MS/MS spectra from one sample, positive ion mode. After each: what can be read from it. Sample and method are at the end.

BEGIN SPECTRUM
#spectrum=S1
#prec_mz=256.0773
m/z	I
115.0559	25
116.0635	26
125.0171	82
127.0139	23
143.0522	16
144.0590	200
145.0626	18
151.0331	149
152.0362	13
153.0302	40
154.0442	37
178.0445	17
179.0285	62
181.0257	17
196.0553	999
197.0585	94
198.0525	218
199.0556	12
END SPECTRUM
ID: Losses from the precursor: C2H4O2 to 196.0553. Retention 4.1 min.

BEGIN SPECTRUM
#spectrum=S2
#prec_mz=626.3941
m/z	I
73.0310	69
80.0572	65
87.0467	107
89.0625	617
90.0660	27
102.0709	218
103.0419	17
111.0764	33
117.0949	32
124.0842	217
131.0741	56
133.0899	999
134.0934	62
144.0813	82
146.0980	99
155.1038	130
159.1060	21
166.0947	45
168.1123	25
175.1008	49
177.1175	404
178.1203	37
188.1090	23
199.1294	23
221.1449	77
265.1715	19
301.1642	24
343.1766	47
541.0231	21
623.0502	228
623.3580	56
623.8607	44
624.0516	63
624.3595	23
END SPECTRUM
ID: Tentative composition C33H56NO10+. The call may need more than this one scan. Retention 4.6 min.

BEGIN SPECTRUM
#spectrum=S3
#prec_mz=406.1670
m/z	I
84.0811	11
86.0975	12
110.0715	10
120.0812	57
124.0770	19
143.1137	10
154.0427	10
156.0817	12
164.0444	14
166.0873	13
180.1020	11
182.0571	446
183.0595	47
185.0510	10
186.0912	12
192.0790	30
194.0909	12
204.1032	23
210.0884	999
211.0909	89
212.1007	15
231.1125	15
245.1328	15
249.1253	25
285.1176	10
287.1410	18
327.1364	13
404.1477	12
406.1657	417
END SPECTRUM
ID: Tentative composition C19H25ClN5O3+. (p = 0.57). Retention 3.7 min.
Peak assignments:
- 120.0812: C8H10N+
- 406.1657: precursor

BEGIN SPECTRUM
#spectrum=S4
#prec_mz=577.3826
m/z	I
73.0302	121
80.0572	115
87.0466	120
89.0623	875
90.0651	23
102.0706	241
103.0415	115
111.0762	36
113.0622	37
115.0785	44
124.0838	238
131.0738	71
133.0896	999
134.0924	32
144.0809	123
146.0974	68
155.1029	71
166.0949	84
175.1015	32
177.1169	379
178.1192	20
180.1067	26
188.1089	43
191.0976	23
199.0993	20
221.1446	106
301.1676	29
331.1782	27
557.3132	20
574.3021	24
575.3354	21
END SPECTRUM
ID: By mass alone: 146.0974 C10H12N+, 144.0809 C10H10N+. Retention 4.6 min.

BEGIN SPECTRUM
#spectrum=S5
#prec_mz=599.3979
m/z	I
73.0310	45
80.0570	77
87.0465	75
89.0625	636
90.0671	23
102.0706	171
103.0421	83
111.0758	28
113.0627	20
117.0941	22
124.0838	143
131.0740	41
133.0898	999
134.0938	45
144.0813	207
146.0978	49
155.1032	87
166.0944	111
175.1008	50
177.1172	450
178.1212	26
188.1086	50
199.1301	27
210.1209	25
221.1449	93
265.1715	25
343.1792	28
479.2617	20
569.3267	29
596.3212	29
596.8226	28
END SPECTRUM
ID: Tentative composition C31H55N2O9+. This ion alone may not settle the call. Retention 4.6 min.

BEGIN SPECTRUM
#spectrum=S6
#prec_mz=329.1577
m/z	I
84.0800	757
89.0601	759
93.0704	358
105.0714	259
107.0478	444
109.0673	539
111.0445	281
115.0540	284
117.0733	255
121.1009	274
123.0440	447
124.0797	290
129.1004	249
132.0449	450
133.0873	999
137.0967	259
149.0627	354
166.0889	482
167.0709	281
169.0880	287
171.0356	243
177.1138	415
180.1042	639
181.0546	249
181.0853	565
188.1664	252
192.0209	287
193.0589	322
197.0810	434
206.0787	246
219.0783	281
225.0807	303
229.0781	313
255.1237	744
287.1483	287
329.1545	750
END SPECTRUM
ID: Losses from the precursor: C2H2O to 287.1483. By mass alone: 93.0704 C7H9+, 89.0601 C4H9O2+, 84.0800 C5H10N+. Commonly read as 89.0601 (polyethylene glycol unit), 84.0800 (lysine or pipecolate immonium), though other structures fit. Retention 4.0 min.

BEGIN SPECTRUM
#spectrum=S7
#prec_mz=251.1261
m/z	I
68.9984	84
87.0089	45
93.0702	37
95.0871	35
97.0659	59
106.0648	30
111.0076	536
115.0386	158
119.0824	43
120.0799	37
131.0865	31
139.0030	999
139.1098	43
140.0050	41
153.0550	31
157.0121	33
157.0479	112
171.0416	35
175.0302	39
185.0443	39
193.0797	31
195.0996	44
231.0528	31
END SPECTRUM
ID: Tentative formulas, best first: C14H19O4+ 0.22. Retention 3.4 min.

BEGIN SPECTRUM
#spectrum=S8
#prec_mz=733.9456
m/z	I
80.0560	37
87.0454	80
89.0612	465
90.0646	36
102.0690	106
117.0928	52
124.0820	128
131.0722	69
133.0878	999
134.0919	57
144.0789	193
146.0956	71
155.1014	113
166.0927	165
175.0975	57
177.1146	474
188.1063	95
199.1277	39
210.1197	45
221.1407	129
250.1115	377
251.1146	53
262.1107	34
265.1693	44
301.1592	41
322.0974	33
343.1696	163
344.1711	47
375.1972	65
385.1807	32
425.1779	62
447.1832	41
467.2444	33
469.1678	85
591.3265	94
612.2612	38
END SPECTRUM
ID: By mass alone: 89.0612 C4H9O2+, 87.0454 C4H7O2+. Commonly read as 89.0612 (polyethylene glycol unit), though other structures fit. Retention 4.8 min.

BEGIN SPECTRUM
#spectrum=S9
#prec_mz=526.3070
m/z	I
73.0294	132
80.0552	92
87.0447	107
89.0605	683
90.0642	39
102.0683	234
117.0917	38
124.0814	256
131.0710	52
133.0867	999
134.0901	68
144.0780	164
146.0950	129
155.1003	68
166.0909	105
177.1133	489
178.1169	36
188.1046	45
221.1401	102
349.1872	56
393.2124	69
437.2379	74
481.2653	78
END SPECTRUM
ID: By mass alone: 89.0605 C4H9O2+, 87.0447 C4H7O2+, 73.0294 C3H5O2+. Commonly read as 89.0605 (polyethylene glycol unit), though other structures fit. Retention 4.8 min.

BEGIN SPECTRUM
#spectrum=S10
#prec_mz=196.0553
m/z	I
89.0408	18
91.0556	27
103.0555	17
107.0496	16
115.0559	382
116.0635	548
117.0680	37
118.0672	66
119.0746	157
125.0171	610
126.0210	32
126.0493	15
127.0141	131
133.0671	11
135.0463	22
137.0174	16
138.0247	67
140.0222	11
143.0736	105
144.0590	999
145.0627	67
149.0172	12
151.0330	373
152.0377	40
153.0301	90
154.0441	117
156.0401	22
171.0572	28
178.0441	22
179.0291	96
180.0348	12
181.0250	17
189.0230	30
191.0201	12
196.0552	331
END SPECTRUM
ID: Losses from the precursor: C2H2O to 154.0441, CH3NO to 151.0330. Retention 4.1 min.

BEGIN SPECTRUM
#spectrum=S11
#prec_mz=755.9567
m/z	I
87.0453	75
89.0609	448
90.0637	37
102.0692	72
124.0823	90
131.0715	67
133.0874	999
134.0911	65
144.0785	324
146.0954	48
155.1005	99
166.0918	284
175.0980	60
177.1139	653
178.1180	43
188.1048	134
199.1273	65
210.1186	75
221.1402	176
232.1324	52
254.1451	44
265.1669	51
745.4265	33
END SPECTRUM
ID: By mass alone: 89.0609 C4H9O2+, 87.0453 C4H7O2+. Commonly read as 89.0609 (polyethylene glycol unit), though other structures fit. Retention 4.8 min.

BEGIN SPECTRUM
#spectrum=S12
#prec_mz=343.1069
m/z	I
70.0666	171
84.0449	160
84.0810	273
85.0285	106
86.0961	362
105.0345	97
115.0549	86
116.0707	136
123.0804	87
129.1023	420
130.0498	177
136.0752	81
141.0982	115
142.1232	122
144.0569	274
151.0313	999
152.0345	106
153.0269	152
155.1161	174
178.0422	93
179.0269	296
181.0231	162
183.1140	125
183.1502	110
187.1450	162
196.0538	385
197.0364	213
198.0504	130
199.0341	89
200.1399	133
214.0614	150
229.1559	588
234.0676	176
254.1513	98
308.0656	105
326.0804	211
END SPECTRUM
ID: Losses from the precursor: NH3 to 326.0804. By mass alone: 116.0707 C5H10NO2+, 115.0549 C9H7+, 86.0961 C5H12N+, 85.0285 C4H5O2+, 84.0810 C5H10N+, 84.0449 C4H6NO+, 70.0666 C4H8N+. Commonly read as 86.0961 (leucine or isoleucine immonium), 84.0810 (lysine or pipecolate immonium), 84.0449 (glutamate or glutamine fragment), though other structures fit. Retention 3.4 min.

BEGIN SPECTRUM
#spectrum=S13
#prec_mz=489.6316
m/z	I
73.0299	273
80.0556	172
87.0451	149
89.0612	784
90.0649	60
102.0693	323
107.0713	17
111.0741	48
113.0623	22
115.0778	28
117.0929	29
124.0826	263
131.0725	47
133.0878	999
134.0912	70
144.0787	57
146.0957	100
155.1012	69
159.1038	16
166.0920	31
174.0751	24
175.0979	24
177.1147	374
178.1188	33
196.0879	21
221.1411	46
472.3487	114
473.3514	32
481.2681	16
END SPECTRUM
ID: By mass alone: 89.0612 C4H9O2+, 87.0451 C4H7O2+, 73.0299 C3H5O2+. Commonly read as 89.0612 (polyethylene glycol unit), though other structures fit. Retention 4.8 min.

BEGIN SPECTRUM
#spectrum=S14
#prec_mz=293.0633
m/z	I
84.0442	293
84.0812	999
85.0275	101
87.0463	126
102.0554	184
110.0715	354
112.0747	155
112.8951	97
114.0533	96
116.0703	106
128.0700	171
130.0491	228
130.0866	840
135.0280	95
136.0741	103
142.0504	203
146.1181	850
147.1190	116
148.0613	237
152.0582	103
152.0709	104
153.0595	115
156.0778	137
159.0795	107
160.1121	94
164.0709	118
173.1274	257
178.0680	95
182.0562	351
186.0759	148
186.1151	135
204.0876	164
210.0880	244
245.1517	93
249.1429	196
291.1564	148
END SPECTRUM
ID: By mass alone: 116.0703 C5H10NO2+, 102.0554 C4H8NO2+, 84.0812 C5H10N+. Commonly read as 84.0812 (lysine or pipecolate immonium), though other structures fit. Tentative formulas, best first: C10H17N2O4S2+ 0.11. Retention 0.2 min.

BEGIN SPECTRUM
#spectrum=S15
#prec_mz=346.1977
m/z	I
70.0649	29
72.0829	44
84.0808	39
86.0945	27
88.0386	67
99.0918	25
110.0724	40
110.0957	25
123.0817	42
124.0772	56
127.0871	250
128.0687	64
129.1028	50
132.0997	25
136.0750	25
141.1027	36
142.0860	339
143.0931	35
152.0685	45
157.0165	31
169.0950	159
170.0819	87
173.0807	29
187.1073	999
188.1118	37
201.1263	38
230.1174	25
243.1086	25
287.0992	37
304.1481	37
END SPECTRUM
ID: Tentatively Asp-Val-Leu, CC(C)CC(NC(=O)C(NC(=O)C(N)CC(=O)O)C(C)C)C(=O)O or a related isomer (C15H27N3O6, [M+H]+). Likely class: Polypeptides. (p = 0.51). Retention 2.9 min.
Structure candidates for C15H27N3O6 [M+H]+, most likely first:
- Asp-Val-Leu, CC(C)CC(NC(=O)C(NC(=O)C(N)CC(=O)O)C(C)C)C(=O)O 0.17
- Asp-Val-Ile, CCC(C)C(NC(=O)C(NC(=O)C(N)CC(=O)O)C(C)C)C(=O)O 0.08
- none of these 0.75
Peak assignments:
- 88.0386: C3H6NO2+
- 123.0817: C8H11O+
- 124.0772: C7H10NO+
- 127.0871: C6H11N2O+
- 129.1028: C6H13N2O+
- 142.0860: C7H12NO2+
- 170.0819: C8H12NO3+ (loss of C7H16N2O3)
- 187.1073: C8H15N2O3+ (loss of C7H13NO3)

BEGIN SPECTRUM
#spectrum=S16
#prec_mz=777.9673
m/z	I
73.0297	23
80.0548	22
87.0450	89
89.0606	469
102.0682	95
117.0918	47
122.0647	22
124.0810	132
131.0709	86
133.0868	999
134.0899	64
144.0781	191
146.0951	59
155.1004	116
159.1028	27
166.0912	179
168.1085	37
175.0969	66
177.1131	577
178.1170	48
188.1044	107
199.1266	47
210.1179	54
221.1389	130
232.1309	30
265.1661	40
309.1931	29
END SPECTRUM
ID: By mass alone: 89.0606 C4H9O2+, 87.0450 C4H7O2+. Commonly read as 89.0606 (polyethylene glycol unit), though other structures fit. Retention 4.8 min.

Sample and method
Organism or sample type: Homo sapiens
MS platform: maXis
Sample metadata: method: C18 RP-UHPLC, positive ESI, Bruker maXis Impact HD; extract: 90% ethanol, resuspended in 50% methanol; material: feces (swab extract)
Data set: feeding study
Tags: human, fecal, swab wash test
